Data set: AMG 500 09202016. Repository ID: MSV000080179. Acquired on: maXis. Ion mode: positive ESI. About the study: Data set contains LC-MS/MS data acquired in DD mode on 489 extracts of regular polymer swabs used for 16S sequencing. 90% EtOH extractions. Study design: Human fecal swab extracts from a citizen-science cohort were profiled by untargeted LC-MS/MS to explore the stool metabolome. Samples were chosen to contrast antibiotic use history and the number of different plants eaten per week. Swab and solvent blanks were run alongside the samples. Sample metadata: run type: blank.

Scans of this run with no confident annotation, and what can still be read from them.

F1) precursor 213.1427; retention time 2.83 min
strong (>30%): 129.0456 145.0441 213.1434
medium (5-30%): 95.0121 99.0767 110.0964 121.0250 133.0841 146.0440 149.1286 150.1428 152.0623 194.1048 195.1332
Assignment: By mass alone: 110.0964 C7H12N+.

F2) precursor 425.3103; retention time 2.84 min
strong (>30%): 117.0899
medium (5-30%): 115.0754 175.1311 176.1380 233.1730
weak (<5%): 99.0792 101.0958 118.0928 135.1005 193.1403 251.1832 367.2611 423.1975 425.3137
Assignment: Tentatively PPG (7), CC(O)COC(C)COC(C)COC(C)COC(C)COC(C)COC(C)CO (C21H44O8, [M+H]+). Likely class: Organooxygen compounds. Estimated probability 0.67.
Possible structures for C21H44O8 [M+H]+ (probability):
- PPG (7), CC(O)COC(C)COC(C)COC(C)COC(C)COC(C)COC(C)CO 67%
- CC(O)COCC(C)OCC(C)OCC(C)OCC(C)OCC(C)OCC(C)O 7%
- OCCCOCCCOCCCOCCCOCCCOCCCOCCCO 6%
- not listed 20%
Assigned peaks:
- 115.0754 = C6H11O2+
- 117.0899 = C6H13O2+
- 135.1005 = C6H15O3+
- 233.1730 = C12H25O4+ (C9H20O4 lost)
- 425.3137 = C21H45O8+ (precursor)

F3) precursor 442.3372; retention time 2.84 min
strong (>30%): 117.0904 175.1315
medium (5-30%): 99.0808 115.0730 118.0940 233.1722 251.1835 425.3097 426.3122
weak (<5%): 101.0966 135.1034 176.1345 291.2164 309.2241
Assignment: Likely PPG (7), CC(O)COC(C)COC(C)COC(C)COC(C)COC(C)COC(C)CO (C21H44O8, [M+NH4]+). Likely class: Organooxygen compounds. Estimated probability 0.74.
Possible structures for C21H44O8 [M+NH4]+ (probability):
- PPG (7), CC(O)COC(C)COC(C)COC(C)COC(C)COC(C)COC(C)CO 74%
- CC(O)COCC(C)OCC(C)OCC(C)OCC(C)OCC(C)OCC(C)O 4%
- not listed 22%
Assigned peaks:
- 99.0808 = C6H11O+
- 117.0904 = C6H13O2+
- 175.1315 = C9H19O3+
- 251.1835 = C12H27O5+ (C9H21NO3 lost)
- 425.3097 = C21H45O8+ (NH3 lost)

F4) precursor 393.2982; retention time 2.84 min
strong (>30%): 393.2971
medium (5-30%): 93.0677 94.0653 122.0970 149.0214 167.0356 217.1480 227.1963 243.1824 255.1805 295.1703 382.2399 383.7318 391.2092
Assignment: By mass alone: 122.0970 C8H12N+, 94.0653 C6H8N+.

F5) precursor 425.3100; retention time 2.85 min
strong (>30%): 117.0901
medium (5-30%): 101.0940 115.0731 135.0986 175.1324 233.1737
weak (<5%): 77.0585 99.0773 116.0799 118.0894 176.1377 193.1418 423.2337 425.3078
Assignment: Likely PPG (7), CC(O)COC(C)COC(C)COC(C)COC(C)COC(C)COC(C)CO (C21H44O8, [M+H]+). This scan alone may not settle the call. Estimated probability 0.72.
Possible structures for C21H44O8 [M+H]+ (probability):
- PPG (7), CC(O)COC(C)COC(C)COC(C)COC(C)COC(C)COC(C)CO 72%
- not listed 28%
Assigned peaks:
- 117.0901 = C6H13O2+
- 175.1324 = C9H19O3+
- 233.1737 = C12H25O4+ (C9H20O4 lost)
- 425.3078 = C21H45O8+ (precursor)

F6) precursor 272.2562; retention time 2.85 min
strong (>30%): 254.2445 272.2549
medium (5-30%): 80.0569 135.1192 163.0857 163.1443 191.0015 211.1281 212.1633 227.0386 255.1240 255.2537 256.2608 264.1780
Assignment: Ion formula C16H34NO2+; adduct and structure open. This scan alone may not settle the call. Some main peaks are unassigned, so the spectrum may be mixed.

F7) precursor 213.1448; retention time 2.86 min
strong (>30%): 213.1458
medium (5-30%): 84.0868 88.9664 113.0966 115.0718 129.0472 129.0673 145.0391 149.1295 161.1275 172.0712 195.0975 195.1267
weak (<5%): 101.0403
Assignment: Neutral losses: CH2O2 + H2O to 149.1295.

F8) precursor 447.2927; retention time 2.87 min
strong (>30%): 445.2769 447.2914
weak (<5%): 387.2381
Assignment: Best ion formula, uncertain: C21H44NaO8+. Another ion of the same compound would help confirm this.

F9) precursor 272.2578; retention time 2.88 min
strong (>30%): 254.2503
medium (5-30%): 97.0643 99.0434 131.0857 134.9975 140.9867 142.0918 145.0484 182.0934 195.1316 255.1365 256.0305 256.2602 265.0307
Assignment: Best ion formula, uncertain: C16H34NO2+.

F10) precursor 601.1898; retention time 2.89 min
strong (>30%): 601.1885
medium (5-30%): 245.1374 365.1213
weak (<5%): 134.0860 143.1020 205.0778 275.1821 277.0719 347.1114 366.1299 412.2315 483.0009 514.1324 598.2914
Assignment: Best ion formula, uncertain: C28H34NaO13+.

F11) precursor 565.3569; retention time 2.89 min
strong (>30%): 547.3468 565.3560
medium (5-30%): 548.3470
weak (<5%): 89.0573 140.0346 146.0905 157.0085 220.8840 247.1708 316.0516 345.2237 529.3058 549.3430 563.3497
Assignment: Neutral losses: H2O to 547.3468. By mass alone: 140.0346 C6H6NO3+.

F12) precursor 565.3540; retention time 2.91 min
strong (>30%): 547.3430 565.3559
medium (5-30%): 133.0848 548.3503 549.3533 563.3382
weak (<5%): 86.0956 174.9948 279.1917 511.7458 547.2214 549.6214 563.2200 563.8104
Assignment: Best ion formula, uncertain: C36H45N4O2+. Likely class: Harmala alkaloids. Estimated probability 0.60.
Possible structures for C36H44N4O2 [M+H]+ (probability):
- OC12C=C(c3nccc4c3[nH]c3ccccc34)C3CCN(CCCCC=CCC1)CC31CC34CCC(CCCN3C21)O4 18%
- manzamine E, O=C1CCCN2C(CC1)CC13CN4CCCCC=CCCC(O)(C=C(c5nccc6c5[nH]c5ccccc56)C1CC4)C23 13%
- Oc1cccc2c1[nH]c1c(C3=CC4CCN5CCCCC=CCCC3(O)C3N6CCCCC=CC6CC43C5)nccc12 4%
- not listed 65%
Assigned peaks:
- 86.0956 = C5H12N+
- 547.3430 = C36H43N4O+ (H2O lost)
- 548.3503 = C36H44N4O+•
- 565.3559 = C36H45N4O2+ (precursor)

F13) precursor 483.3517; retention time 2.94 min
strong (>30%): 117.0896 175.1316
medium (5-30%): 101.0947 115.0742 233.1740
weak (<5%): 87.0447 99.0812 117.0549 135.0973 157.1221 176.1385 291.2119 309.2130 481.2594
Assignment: Ion formula C24H51O9+; adduct and structure open. This scan alone may not settle the call.

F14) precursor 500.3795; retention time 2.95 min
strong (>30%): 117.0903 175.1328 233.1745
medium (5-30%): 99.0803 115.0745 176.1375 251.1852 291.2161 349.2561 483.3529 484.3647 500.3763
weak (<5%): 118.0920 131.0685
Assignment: Likely PPG (8), CC(O)COC(C)COC(C)COC(C)COC(C)COC(C)COC(C)COC(C)CO (C24H50O9, [M+NH4]+). Estimated probability 0.74.
Possible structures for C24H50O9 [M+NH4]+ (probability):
- PPG (8), CC(O)COC(C)COC(C)COC(C)COC(C)COC(C)COC(C)COC(C)CO 74%
- OCCCOCCCOCCCOCCCOCCCOCCCOCCCOCCCO 5%
- CC(O)COC(C)COC(C)COC(C)COCC(C)OCC(C)OCC(C)OCC(C)O 4%
- not listed 17%
Assigned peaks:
- 99.0803 = C6H11O+
- 115.0745 = C6H11O2+
- 117.0903 = C6H13O2+
- 175.1328 = C9H19O3+
- 233.1745 = C12H25O4+
- 251.1852 = C12H27O5+
- 483.3529 = C24H51O9+ (NH3 lost)
- 500.3763 = C24H54NO9+ (precursor)

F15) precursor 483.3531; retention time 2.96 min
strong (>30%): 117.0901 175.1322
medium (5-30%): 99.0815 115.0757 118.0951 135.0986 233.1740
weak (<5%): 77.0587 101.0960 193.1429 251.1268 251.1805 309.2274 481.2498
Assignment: Tentatively PPG (8), CC(O)COC(C)COC(C)COC(C)COC(C)COC(C)COC(C)COC(C)CO (C24H50O9, [M+H]+). Likely class: Organooxygen compounds. Estimated probability 0.61.
Possible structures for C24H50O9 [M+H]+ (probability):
- PPG (8), CC(O)COC(C)COC(C)COC(C)COC(C)COC(C)COC(C)COC(C)CO 61%
- CC(O)COC(C)COC(C)COC(C)COCC(C)OCC(C)OCC(C)OCC(C)O 6%
- OCCCOCCCOCCCOCCCOCCCOCCCOCCCOCCCO 6%
- not listed 27%
Assigned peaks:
- 115.0757 = C6H11O2+
- 117.0901 = C6H13O2+
- 175.1322 = C9H19O3+
- 233.1740 = C12H25O4+

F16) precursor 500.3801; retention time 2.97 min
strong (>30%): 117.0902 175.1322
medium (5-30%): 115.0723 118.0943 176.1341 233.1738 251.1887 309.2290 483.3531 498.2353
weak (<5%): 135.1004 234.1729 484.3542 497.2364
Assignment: Likely PPG (8), CC(O)COC(C)COC(C)COC(C)COC(C)COC(C)COC(C)COC(C)CO (C24H50O9, [M+NH4]+). Likely class: Organooxygen compounds. Estimated probability 0.74.
Possible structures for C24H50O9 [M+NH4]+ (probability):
- PPG (8), CC(O)COC(C)COC(C)COC(C)COC(C)COC(C)COC(C)COC(C)CO 74%
- OCCCOCCCOCCCOCCCOCCCOCCCOCCCOCCCO 5%
- CC(O)COC(C)COC(C)COC(C)COCC(C)OCC(C)OCC(C)OCC(C)O 4%
- not listed 17%
Assigned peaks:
- 117.0902 = C6H13O2+
- 135.1004 = C6H15O3+
- 175.1322 = C9H19O3+
- 233.1738 = C12H25O4+
- 483.3531 = C24H51O9+ (NH3 lost)

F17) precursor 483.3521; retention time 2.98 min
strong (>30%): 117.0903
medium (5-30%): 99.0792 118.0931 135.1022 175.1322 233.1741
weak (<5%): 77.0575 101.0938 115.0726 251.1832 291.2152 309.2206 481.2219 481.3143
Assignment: Tentatively PPG (8), CC(O)COC(C)COC(C)COC(C)COC(C)COC(C)COC(C)COC(C)CO (C24H50O9, [M+H]+). Likely class: Organooxygen compounds. Estimated probability 0.61.
Possible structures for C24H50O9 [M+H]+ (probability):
- PPG (8), CC(O)COC(C)COC(C)COC(C)COC(C)COC(C)COC(C)COC(C)CO 61%
- CC(O)COC(C)COC(C)COC(C)COCC(C)OCC(C)OCC(C)OCC(C)O 6%
- OCCCOCCCOCCCOCCCOCCCOCCCOCCCOCCCO 6%
- not listed 27%
Assigned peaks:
- 99.0792 = C6H11O+
- 117.0903 = C6H13O2+
- 135.1022 = C6H15O3+
- 175.1322 = C9H19O3+
- 233.1741 = C12H25O4+

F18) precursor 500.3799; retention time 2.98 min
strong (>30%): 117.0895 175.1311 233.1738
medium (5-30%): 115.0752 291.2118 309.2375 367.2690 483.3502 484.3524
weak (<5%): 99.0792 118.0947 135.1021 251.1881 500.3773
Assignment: Ion formula C24H54NO9+; adduct and structure open. Another ion of the same compound would help confirm this.

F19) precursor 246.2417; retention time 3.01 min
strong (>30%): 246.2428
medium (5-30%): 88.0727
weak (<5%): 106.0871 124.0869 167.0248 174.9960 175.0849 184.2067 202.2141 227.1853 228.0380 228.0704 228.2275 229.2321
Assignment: Ion formula C14H32NO2+; adduct and structure open. This scan alone may not settle the call.

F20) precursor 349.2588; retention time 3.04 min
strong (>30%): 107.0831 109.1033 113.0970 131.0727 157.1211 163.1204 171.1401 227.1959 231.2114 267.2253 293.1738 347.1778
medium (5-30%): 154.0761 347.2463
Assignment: Best ion formula, uncertain: C18H37O6+. Another ion of the same compound would help confirm this. Some main peaks are unassigned, so the spectrum may be mixed.

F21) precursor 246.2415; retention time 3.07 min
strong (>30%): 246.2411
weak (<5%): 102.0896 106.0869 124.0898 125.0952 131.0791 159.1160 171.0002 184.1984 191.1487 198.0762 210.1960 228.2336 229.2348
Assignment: Ion formula C14H32NO2+; adduct and structure open. This scan alone may not settle the call.

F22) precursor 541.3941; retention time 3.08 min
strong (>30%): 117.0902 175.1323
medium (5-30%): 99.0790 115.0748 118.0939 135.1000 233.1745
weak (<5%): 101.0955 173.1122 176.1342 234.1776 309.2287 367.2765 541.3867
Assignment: Tentatively PPG (9), CC(O)COC(C)COC(C)COC(C)COC(C)COC(C)COC(C)COC(C)COC(C)CO (C27H56O10, [M+H]+). Likely class: Organooxygen compounds. Estimated probability 0.66.
Possible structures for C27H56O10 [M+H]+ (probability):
- PPG (9), CC(O)COC(C)COC(C)COC(C)COC(C)COC(C)COC(C)COC(C)COC(C)CO 66%
- not listed 34%
Assigned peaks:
- 115.0748 = C6H11O2+
- 117.0902 = C6H13O2+
- 175.1323 = C9H19O3+
- 233.1745 = C12H25O4+

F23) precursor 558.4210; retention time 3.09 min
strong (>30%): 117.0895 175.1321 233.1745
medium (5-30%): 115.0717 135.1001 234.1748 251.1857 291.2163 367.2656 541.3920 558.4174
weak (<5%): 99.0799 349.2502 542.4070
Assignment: Ion formula C27H60NO10+; adduct and structure open. Estimated probability 0.97.
Assigned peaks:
- 99.0799 = C6H11O+
- 175.1321 = C9H19O3+
- 233.1745 = C12H25O4+
- 251.1857 = C12H27O5+
- 291.2163 = C15H31O5+
- 541.3920 = C27H57O10+ (NH3 lost)
- 558.4174 = C27H60NO10+ (precursor)

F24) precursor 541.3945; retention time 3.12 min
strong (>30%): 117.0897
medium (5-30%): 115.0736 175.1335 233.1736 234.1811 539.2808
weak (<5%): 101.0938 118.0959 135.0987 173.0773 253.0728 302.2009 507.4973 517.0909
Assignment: Ion formula C27H57O10+; adduct and structure open. This scan alone may not settle the call.

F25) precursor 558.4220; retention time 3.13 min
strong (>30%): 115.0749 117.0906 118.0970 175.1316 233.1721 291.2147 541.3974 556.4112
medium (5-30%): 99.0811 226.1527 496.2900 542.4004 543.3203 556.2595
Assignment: Best ion formula, uncertain: C27H60NO10+.

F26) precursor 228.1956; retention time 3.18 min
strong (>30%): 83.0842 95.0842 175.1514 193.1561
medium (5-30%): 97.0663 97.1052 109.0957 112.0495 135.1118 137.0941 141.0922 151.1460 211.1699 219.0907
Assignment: Ion formula C13H26NO2+; adduct and structure open.

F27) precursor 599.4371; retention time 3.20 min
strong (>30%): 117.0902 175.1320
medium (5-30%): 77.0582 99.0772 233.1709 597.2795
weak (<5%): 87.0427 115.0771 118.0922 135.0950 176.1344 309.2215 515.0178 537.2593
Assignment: Tentatively PPG (10), CC(O)COC(C)COC(C)COC(C)COC(C)COC(C)COC(C)COC(C)COC(C)COC(C)CO (C30H62O11, [M+H]+). This scan alone may not settle the call. Estimated probability 0.55.
Possible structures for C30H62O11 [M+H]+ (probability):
- PPG (10), CC(O)COC(C)COC(C)COC(C)COC(C)COC(C)COC(C)COC(C)COC(C)COC(C)CO 55%
- CC(O)COC(C)COC(C)COC(C)COC(C)COCC(C)OCC(C)OCC(C)OCC(C)OCC(C)O 12%
- not listed 33%
Assigned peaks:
- 117.0902 = C6H13O2+
- 175.1320 = C9H19O3+

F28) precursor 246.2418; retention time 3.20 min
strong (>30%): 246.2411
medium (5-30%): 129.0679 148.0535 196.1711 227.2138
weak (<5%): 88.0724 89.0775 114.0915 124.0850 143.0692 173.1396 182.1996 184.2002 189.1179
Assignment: Best ion formula, uncertain: C14H32NO2+. This scan alone may not settle the call.

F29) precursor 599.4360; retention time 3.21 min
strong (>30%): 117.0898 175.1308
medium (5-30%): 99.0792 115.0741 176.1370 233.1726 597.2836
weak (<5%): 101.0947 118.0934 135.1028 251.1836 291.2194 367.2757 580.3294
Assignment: Likely PPG (10), CC(O)COC(C)COC(C)COC(C)COC(C)COC(C)COC(C)COC(C)COC(C)COC(C)CO or a close isomer (C30H62O11, [M+H]+). Likely class: Organooxygen compounds. This scan alone may not settle the call. Estimated probability 0.75.
Possible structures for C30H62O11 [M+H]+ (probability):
- PPG (10), CC(O)COC(C)COC(C)COC(C)COC(C)COC(C)COC(C)COC(C)COC(C)COC(C)CO 41%
- CC(O)COC(C)COC(C)COC(C)COC(C)COCC(C)OCC(C)OCC(C)OCC(C)OCC(C)O 7%
- not listed 52%
Assigned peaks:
- 99.0792 = C6H11O+
- 115.0741 = C6H11O2+
- 117.0898 = C6H13O2+
